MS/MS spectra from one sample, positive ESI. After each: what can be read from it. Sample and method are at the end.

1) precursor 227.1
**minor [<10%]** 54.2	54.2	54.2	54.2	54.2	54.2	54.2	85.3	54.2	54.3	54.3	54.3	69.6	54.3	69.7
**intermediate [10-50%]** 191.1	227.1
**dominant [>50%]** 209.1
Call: Ion formula probably C12H19O4+. This scan alone may not settle the call. Estimated probability 0.65. It comes off at 6.0 min.

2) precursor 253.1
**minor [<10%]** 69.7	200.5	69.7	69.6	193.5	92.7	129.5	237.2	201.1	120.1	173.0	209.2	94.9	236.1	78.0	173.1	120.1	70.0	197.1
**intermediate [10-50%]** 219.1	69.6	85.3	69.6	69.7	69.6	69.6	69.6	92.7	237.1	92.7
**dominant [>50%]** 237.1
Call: Composition C14H21O4+; not identified further. This scan alone may not settle the call. It comes off at 6.9 min.

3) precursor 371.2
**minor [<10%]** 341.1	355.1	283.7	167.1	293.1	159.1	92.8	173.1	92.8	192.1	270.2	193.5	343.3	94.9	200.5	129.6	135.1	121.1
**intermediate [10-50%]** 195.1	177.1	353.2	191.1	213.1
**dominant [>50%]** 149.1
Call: Ion formula probably C18H27O8+. This scan alone may not settle the call. Estimated probability 0.70. It comes off at 6.5 min.

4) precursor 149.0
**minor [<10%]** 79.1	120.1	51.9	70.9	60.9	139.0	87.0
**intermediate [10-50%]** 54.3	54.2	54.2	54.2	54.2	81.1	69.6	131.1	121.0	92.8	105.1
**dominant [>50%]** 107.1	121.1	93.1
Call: Ion formula probably C8H5O3+. This scan alone may not settle the call. It comes off at 6.6 min.

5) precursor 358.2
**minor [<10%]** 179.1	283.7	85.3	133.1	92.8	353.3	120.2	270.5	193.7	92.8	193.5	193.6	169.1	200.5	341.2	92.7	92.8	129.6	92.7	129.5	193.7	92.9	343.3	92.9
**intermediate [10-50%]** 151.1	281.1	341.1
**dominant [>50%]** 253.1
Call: Ion formula probably C18H32NO6+. This scan alone may not settle the call. Estimated probability 0.90. It comes off at 6.1 min.

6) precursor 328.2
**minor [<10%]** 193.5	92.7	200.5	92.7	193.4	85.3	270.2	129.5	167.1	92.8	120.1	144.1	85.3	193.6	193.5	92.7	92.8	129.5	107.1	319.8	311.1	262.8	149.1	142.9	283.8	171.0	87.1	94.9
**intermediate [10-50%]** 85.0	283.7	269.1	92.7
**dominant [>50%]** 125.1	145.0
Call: Ion formula probably C17H30NO5+. This scan alone may not settle the call. Estimated probability 0.79. It comes off at 6.6 min.

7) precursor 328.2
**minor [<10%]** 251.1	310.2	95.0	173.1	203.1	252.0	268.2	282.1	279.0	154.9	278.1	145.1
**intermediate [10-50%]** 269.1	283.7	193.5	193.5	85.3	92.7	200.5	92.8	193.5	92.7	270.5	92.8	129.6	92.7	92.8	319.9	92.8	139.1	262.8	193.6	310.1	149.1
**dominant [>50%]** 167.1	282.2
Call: Ion formula probably C17H30NO5+. This scan alone may not settle the call. It comes off at 5.8 min.

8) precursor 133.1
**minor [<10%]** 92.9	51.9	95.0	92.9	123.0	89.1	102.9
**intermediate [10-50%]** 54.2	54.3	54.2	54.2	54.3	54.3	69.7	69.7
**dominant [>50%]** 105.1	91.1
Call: Composition C10H13+; not identified further. This scan alone may not settle the call. It comes off at 6.2 min.

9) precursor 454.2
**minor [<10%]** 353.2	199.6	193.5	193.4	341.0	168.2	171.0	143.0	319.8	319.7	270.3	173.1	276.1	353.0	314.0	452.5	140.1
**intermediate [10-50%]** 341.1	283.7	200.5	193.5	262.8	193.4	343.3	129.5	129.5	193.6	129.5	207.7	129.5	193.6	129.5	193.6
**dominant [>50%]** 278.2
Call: Ion formula probably C22H32NO9+. This scan alone may not settle the call. It comes off at 6.9 min.

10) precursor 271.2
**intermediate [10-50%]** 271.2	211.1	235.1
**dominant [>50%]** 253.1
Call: Ion formula probably C14H23O5+. This scan alone may not settle the call. Estimated probability 0.79. It comes off at 6.4 min.

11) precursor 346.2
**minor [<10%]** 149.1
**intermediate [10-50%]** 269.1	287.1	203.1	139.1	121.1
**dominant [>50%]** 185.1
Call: C17H32NO6+; most likely C17H28O6 as [M+NH4]+. No structure assigned. This scan alone may not settle the call. Estimated probability 0.83. It comes off at 6.0 min.

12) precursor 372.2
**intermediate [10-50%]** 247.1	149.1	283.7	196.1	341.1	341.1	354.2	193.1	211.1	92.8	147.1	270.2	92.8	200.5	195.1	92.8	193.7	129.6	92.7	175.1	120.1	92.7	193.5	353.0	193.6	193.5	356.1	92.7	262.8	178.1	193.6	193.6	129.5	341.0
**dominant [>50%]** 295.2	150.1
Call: Ion formula probably C19H34NO6+. This scan alone may not settle the call. It comes off at 6.5 min.

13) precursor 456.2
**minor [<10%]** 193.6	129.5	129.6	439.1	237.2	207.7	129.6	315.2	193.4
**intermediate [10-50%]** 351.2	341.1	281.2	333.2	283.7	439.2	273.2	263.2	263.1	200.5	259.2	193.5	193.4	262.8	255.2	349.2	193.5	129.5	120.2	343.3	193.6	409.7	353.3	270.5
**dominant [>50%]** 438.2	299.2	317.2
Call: Composition C23H38NO6S+; not identified further. This scan alone may not settle the call. It comes off at 5.9 min.

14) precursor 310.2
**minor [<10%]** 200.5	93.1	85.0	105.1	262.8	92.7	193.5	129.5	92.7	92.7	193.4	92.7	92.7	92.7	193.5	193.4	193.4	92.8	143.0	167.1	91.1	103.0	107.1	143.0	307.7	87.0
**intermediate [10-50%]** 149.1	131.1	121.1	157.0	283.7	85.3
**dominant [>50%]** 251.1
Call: Composition C17H28NO4+; not identified further. This scan alone may not settle the call. It comes off at 6.9 min.

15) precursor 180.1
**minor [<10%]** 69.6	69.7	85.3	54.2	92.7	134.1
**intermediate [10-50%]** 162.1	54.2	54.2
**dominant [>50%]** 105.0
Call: [M+H]+ of C9H9NO3; best candidate, uncertain: Hippuric acid, O=C(O)CNC(=O)c1ccccc1. Class: Benzene and substituted derivatives. This scan alone may not settle the call. Estimated probability 0.59. It comes off at 6.6 min.
Possible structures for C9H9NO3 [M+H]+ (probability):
- Hippuric acid, O=C(O)CNC(=O)c1ccccc1 (0.59)
- not listed (0.41)

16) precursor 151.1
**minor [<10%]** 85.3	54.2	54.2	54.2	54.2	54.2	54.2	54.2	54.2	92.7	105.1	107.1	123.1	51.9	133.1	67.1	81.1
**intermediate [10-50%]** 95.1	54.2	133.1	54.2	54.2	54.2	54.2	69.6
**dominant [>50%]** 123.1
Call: Composition C9H11O2+; not identified further. This scan alone may not settle the call. Estimated probability 0.97. It comes off at 6.7 min.
Possible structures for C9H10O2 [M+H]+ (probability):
- 2-Ethyl-4-(2-furanyl)-2-propenal, CCC(C=O)=Cc1ccco1 (0.06)
- 3,3-dimethyl-6-oxocyclohexa-1,4-diene-1-carbaldehyde, CC1(C)C=CC(=O)C(C=O)=C1 (0.04)
- 3-methylcyclohexa-3,5-diene-1,2-dicarbaldehyde, CC1=CC=CC(C=O)C1C=O (0.03)
- not listed (0.87)

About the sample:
Organism: Homo sapiens
Mass spectrometer: LTQ Orbitrap
Study design: Postprandial urine metabolomics in a randomized, single-blinded, two-arm trial of bilberry (Vaccinium myrtillus) and blueberry (Vaccinium corymbosum) supplements. Urine was collected at baseline and several times after intake to follow metabolite kinetics. The data were used to test feature-based molecular networking with nutrition-specific spectral libraries.
Material: urine
Treatment: blueberry (Vaccinium corymbosum) supplement
Time: 24 h
Method: positive ionization, DDA, LTQ Orbitrap
Study: FBMN Bilberry Blueberry Intervention Human Trial Urine
Tags: Metabolomics, Clinical trial, Human Urine, High Resolution LC-MS
